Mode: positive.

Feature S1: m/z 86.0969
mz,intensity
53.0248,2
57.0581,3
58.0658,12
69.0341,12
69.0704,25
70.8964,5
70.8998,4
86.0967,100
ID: C5H12N+; most likely C5H11N as [M+H]+. No structure assigned. (p = 0.88). Observed at 454 s.
Peak assignments: m/z 86.0967 C5H12N+ (precursor); m/z 69.0704 C5H9+; m/z 58.0658 C3H8N+
Candidates for C5H11N [M+H]+, with the chance of each: Piperidine, C1CCNCC1: 0.40; 3-methylbutan-1-imine, CC(C)CC=N: 0.10; 2-methylbutan-1-imine, CCC(C)C=N: 0.04; none of these: 0.46

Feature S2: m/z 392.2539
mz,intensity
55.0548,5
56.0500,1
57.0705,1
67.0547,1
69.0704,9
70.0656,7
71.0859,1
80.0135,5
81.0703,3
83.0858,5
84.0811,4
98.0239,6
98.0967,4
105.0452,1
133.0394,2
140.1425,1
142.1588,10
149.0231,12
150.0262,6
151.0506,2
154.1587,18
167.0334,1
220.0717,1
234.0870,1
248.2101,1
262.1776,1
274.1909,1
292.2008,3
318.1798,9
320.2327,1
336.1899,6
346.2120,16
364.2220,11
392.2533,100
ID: Tentative formulas, best first: C21H34N3O4+ 0.29. Precursor loses C2H4 to 364.2220, C2H6O to 346.2120. Fragments with one fitting formula: 154.1587 C10H20N+, 142.1588 C9H20N+, 105.0452 C6H5N2+, 98.0967 C6H12N+, 98.0239 C4H4NO2+, 84.0811 C5H10N+, 83.0858 C6H11+, 81.0703 C6H9+, 80.0135 C4H2NO+, 71.0859 C5H11+, 70.0656 C4H8N+, 69.0704 C5H9+, 67.0547 C5H7+, 57.0705 C4H9+, 56.0500 C3H6N+, 55.0548 C4H7+. Possible markers: 84.0811 (lysine or pipecolate immonium), 70.0656 (proline immonium). Observed at 453 s.

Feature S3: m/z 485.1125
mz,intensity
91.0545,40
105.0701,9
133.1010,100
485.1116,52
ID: Tentative formulas, best first: C17H25O16+ 0.39. Fragments with one fitting formula: 133.1010 C10H13+, 105.0701 C8H9+, 91.0545 C7H7+. Possible markers: 91.0545 (benzyl or tropylium). Observed at 457 s.

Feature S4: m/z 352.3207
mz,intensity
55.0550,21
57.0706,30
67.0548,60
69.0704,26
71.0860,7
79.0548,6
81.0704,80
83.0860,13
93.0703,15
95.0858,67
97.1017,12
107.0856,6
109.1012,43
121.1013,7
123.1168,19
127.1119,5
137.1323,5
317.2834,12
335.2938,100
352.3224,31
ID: Tentatively the lipid FA 22:3 (C22H38O2, [M+NH4]+). (p = 0.51). Observed at 455 s.
Peak assignments: m/z 352.3224 C22H42NO2+ (precursor); m/z 335.2938 C22H39O2+; m/z 317.2834 C22H37O+; m/z 137.1323 C10H17+; m/z 127.1119 C8H15O+; m/z 123.1168 C9H15+; m/z 121.1013 C9H13+; m/z 109.1012 C8H13+; m/z 107.0856 C8H11+; m/z 97.1017 C7H13+; m/z 95.0858 C7H11+; m/z 93.0703 C7H9+; m/z 83.0860 C6H11+; m/z 81.0704 C6H9+; m/z 79.0548 C6H7+; m/z 71.0860 C5H11+; m/z 69.0704 C5H9+; m/z 67.0548 C5H7+; m/z 57.0706 C4H9+; m/z 55.0550 C4H7+

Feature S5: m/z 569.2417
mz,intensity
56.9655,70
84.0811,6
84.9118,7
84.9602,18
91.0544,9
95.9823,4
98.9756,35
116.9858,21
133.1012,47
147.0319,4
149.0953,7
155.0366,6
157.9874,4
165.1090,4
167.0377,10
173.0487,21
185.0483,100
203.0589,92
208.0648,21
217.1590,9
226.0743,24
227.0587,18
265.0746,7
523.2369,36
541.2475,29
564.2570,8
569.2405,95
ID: Precursor loses CO to 541.2475, CH2O2 to 523.2369. Fragments with one fitting formula: 133.1012 C10H13+, 91.0544 C7H7+, 84.0811 C5H10N+. Observed at 454 s.

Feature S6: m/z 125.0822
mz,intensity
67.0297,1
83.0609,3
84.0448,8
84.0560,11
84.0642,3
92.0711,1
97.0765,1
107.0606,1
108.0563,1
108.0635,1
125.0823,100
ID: Fragments with one fitting formula: 97.0765 C5H9N2+, 84.0560 C3H6N3+, 84.0448 C4H6NO+, 83.0609 C4H7N2+, 67.0297 C3H3N2+. Possible markers: 84.0448 (glutamate or glutamine fragment). Observed at 459 s.

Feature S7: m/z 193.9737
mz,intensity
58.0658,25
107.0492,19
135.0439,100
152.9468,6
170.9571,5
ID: Unknown. Observed at 453 s.

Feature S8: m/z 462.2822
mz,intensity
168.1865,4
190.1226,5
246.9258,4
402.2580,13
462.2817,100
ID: Best ion formula, uncertain: C24H41NNaO6+. This scan alone may not settle the call. Observed at 451 s.

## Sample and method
Instrument: Q Exactive Plus
Setting: city: Norman
Method: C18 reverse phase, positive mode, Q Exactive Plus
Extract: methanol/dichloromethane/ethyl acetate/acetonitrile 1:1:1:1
State: OK
Material: backyard soil
Dataset: Universtiy of Oklahoma USA soils 2019
Keywords: soil, citizen science
